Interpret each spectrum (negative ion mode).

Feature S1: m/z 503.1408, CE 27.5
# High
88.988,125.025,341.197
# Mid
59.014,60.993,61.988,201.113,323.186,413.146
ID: Best ion formula, uncertain: C21H27O14-.
Annotated peaks: 413.146: C19H25O10- loss of C2H2O4; 201.113: C10H17O4-; 125.025: C6H5O3-; 88.988: C2HO4-; 60.993: CHO3-; 59.014: C2H3O2-

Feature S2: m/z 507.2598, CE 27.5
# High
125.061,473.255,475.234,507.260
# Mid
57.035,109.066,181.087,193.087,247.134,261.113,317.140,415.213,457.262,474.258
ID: Best ion formula, uncertain: C27H39O9-.
Annotated peaks: 507.260: C27H39O9- precursor; 475.234: C26H35O8- loss of CH4O; 415.213: C24H31O6- loss of C3H8O3; 317.140: C18H21O5- loss of C9H18O4; 261.113: C15H17O4-; 247.134: C15H19O3-; 193.087: C11H13O3-; 181.087: C10H13O3-; 125.061: C7H9O2-; 109.066: C7H9O-; 57.035: C3H5O-

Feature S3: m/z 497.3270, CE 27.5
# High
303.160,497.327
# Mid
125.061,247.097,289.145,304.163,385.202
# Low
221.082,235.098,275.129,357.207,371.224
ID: Best ion formula, uncertain: C31H45O5-.
Annotated peaks: 497.327: C31H45O5- precursor; 385.202: C23H29O5- loss of C8H16; 371.224: C23H31O4- loss of C8H14O; 357.207: C22H29O4- loss of C9H16O; 303.160: C18H23O4- loss of C13H22O; 289.145: C17H21O4-; 275.129: C16H19O4-; 247.097: C14H15O4-; 235.098: C13H15O4-; 221.082: C12H13O4-; 125.061: C7H9O2-

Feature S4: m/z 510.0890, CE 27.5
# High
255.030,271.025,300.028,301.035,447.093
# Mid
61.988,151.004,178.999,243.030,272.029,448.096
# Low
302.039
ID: Best ion formula, uncertain: C21H20NO14-.
Annotated peaks: 301.035: C15H9O7-; 300.028: C15H8O7-•; 243.030: C13H7O5-

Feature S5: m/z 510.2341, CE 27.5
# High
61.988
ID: Best ion formula, uncertain: C25H36NO10-.

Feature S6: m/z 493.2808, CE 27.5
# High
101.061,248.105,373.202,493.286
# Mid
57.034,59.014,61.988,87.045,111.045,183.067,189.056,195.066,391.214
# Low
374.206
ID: Tentative formulas, best first: C27H41O8-, score 0.87. If C27H41O8-: fragments: 391.214 C22H31O6-, 373.202 C22H29O5-, 195.066 C10H11O4-, 189.056 C11H9O3-, 183.067 C9H11O4-, 111.045 C6H7O2-, 101.061 C5H9O2-, 87.045 C4H7O2-, 59.014 C2H3O2-, 57.034 C3H5O-.

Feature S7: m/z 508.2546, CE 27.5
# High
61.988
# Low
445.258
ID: Best ion formula, uncertain: C26H38NO9-.

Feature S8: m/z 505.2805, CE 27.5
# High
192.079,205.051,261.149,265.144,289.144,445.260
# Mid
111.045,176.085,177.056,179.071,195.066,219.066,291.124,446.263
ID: Best ion formula, uncertain: C28H41O8-.
Annotated peaks: 445.260: C26H37O6- loss of C2H4O2; 291.124: C16H19O5-; 289.144: C17H21O4-; 265.144: C15H21O4-; 261.149: C16H21O3-; 219.066: C12H11O4-; 205.051: C11H9O4-; 195.066: C10H11O4-; 192.079: C11H12O3-•; 179.071: C10H11O3-; 177.056: C10H9O3-; 176.085: C11H12O2-•; 111.045: C6H7O2-

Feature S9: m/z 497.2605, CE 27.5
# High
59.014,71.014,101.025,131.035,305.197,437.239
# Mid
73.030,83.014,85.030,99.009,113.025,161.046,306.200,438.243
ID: Ion C22H41O12-, likely [M+CH3COO]- of C20H38O10; structure open.
Annotated peaks: 437.239: C20H37O10- loss of C2H4O2; 305.197: C15H29O6- loss of C7H12O6; 161.046: C6H9O5-; 131.035: C5H7O4-; 113.025: C5H5O3-; 101.025: C4H5O3-; 99.009: C4H3O3-; 85.030: C4H5O2-; 83.014: C4H3O2-; 73.030: C3H5O2-; 71.014: C3H3O2-; 59.014: C2H3O2-

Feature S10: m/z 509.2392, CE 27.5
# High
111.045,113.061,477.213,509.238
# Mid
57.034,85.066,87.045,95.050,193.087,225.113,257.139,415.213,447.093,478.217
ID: Best ion formula, uncertain: C26H37O10-.
Annotated peaks: 509.238: C26H37O10- precursor; 477.213: C25H33O9- loss of CH4O; 415.213: C24H31O6- loss of C2H6O4; 257.139: C13H21O5-; 225.113: C12H17O4-; 193.087: C11H13O3-; 113.061: C6H9O2-; 111.045: C6H7O2-; 95.050: C6H7O-; 87.045: C4H7O2-; 85.066: C5H9O-; 57.034: C3H5O-

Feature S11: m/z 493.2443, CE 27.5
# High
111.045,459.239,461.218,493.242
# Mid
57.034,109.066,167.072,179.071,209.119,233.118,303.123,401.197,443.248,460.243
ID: Best ion formula, uncertain: C26H37O9-.
Annotated peaks: 493.242: C26H37O9- precursor; 461.218: C25H33O8- loss of CH4O; 401.197: C23H29O6- loss of C3H8O3; 233.118: C14H17O3-; 209.119: C12H17O3-; 179.071: C10H11O3-; 167.072: C9H11O3-; 111.045: C6H7O2-; 109.066: C7H9O-; 57.034: C3H5O-

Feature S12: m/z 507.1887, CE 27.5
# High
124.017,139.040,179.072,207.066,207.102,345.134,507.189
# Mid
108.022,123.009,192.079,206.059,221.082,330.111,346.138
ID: Tentative formulas, best first: C24H32N2O8P-, score 0.10. Small ions: 139.040 C7H7O3-.

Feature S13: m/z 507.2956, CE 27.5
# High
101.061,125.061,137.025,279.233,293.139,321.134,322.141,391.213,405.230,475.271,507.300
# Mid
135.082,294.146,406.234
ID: Precursor loses CH4O to 475.271. Small ions: 135.082 C9H11O-, 125.061 C7H9O2-, 101.061 C5H9O2-.

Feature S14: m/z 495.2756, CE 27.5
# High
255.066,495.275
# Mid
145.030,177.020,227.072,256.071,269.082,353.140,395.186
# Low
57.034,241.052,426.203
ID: Best ion formula, uncertain: C30H39O6-.
Annotated peaks: 495.275: C30H39O6- precursor; 395.186: C24H27O5- loss of C6H12O; 353.140: C21H21O5- loss of C9H18O; 269.082: C16H13O4-; 255.066: C15H11O4-; 241.052: C14H9O4-; 227.072: C14H11O3-; 177.020: C9H5O4-; 145.030: C9H5O2-; 57.034: C3H5O-

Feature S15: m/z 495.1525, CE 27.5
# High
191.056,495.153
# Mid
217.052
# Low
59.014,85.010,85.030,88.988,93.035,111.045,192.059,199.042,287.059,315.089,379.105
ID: Precursor loses C6H12O6 to 315.089. Small ions: 111.045 C6H7O2-, 93.035 C6H5O-, 85.030 C4H5O2-, 59.014 C2H3O2-.

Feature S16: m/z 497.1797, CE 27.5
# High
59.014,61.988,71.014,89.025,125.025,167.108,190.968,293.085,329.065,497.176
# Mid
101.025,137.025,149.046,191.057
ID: Small ions: 125.025 C6H5O3-, 101.025 C4H5O3-, 89.025 C3H5O3-, 71.014 C3H3O2-, 59.014 C2H3O2-. Possible markers: 89.025 (lactate).

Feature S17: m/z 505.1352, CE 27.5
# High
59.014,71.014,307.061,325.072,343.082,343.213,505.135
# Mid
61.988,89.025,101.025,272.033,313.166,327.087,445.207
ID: Best ion formula, uncertain: C24H25O12-.
Annotated peaks: 505.135: C24H25O12- precursor; 343.082: C18H15O7- loss of C6H10O5; 327.087: C18H15O6- loss of C6H10O6; 325.072: C18H13O6- loss of C6H12O6; 307.061: C18H11O5- loss of C6H14O7; 272.033: C14H8O6-•; 101.025: C4H5O3-; 89.025: C3H5O3-; 71.014: C3H3O2-; 59.014: C2H3O2-

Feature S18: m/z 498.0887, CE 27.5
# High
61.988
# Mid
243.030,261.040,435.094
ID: Tentative formulas, best first: C21H24NO9S2-, score 0.79. If C21H24NO9S2-: assigned ions: 261.040 C13H9O6-, 243.030 C13H7O5-.

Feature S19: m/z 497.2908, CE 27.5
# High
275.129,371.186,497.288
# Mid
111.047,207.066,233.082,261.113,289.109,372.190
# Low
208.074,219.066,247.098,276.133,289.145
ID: Tentative formulas, best first: C30H41O6-, score 0.84. The first would be C30H42O6 as [M-H]-. If C30H41O6-: peaks explained: 371.186 C22H27O5-, 289.145 C17H21O4-, 289.109 C16H17O5-, 275.129 C16H19O4-, 261.113 C15H17O4-, 247.098 C14H15O4-, 233.082 C13H13O4-, 219.066 C12H11O4-, 207.066 C11H11O4-.

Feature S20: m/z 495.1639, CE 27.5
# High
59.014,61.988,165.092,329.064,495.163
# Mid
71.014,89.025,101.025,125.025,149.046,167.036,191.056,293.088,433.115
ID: Small ions: 149.046 C5H9O5-, 125.025 C6H5O3-, 101.025 C4H5O3-, 89.025 C3H5O3-, 71.014 C3H3O2-, 59.014 C2H3O2-.

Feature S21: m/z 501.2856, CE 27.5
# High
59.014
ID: Ion formula C29H41O7-; adduct and structure open.
Annotated peaks: 59.014: C2H3O2-

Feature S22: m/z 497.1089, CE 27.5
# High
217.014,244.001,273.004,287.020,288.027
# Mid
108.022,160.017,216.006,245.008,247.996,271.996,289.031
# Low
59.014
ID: [M-H]- of C25H22O11; a weak lead is COc1cc(C2Oc3c(OC)cc4c(=O)c5c(O)cc(O)cc5oc4c3OC2CO)cc(OC)c1O or something close to it. Likely class: Benzodioxanes.
Structure candidates for C25H22O11 [M-H]-, most likely first: COc1cc(C2Oc3c(OC)cc4c(=O)c5c(O)cc(O)cc5oc4c3OC2CO)cc(OC)c1O, p=0.30; COc1cc(C2Oc3c(c(OC)cc4c(=O)c5c(O)cc(O)cc5oc34)OC2CO)cc(OC)c1O (in silico), p=0.11; not listed, p=0.59
Annotated peaks: 288.027: C14H8O7-•; 59.014: C2H3O2-

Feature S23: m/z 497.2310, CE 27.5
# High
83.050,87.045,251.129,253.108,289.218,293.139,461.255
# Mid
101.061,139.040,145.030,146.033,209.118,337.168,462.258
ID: Precursor loses HCl to 461.255. Small ions: 139.040 C7H7O3-, 101.061 C5H9O2-, 87.045 C4H7O2-, 83.050 C5H7O-.

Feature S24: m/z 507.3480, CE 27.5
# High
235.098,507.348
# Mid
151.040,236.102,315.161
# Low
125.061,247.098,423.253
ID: Tentative formulas, best first: C33H47O4-, score 0.90. The first would be C33H48O4 as [M-H]-. If C33H47O4-: assigned ions: 423.253 C27H35O4-, 315.161 C19H23O4-, 247.098 C14H15O4-, 235.098 C13H15O4-, 151.040 C8H7O3-, 125.061 C7H9O2-.

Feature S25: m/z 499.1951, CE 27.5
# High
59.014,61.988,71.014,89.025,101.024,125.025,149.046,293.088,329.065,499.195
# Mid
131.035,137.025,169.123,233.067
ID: Small ions: 149.046 C5H9O5-, 131.035 C5H7O4-, 125.025 C6H5O3-, 101.024 C4H5O3-, 89.025 C3H5O3-, 71.014 C3H3O2-, 59.014 C2H3O2-. Possible markers: 89.025 (lactate).

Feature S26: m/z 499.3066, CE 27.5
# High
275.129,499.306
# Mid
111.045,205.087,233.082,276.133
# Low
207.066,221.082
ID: Best ion formula, uncertain: C30H43O6-.
Annotated peaks: 499.306: C30H43O6- precursor; 275.129: C16H19O4-; 233.082: C13H13O4-; 221.082: C12H13O4-; 207.066: C11H11O4-; 205.087: C12H13O3-; 111.045: C6H7O2-

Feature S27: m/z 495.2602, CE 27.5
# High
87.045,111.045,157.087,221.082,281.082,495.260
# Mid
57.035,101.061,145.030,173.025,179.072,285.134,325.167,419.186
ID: Tentative formulas, best first: C27H35N4O5-, score 0.41. Small ions: 157.087 C8H13O3-, 111.045 C6H7O2-, 101.061 C5H9O2-, 87.045 C4H7O2-, 57.035 C3H5O-.

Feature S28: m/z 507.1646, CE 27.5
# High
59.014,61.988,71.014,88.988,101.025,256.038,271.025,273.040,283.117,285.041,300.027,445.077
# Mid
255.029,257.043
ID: Tentative formulas, best first: C20H31N2O11S-, score 0.14. Small ions: 101.025 C4H5O3-, 71.014 C3H3O2-, 59.014 C2H3O2-.

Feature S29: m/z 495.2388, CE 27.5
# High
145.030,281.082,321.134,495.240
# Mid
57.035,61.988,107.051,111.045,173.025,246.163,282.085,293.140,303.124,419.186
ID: Best ion formula, uncertain: C29H35O7-.
Annotated peaks: 495.240: C29H35O7- precursor; 419.186: C26H27O5- loss of C3H8O2; 321.134: C17H21O6- loss of C12H14O; 303.124: C17H19O5- loss of C12H16O2; 293.140: C16H21O5-; 281.082: C17H13O4-; 145.030: C9H5O2-; 111.045: C6H7O2-; 107.051: C7H7O-; 57.035: C3H5O-

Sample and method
Organism listed for the study: Hypericum longistylum
Mass spectrometer: Q Exactive
Title: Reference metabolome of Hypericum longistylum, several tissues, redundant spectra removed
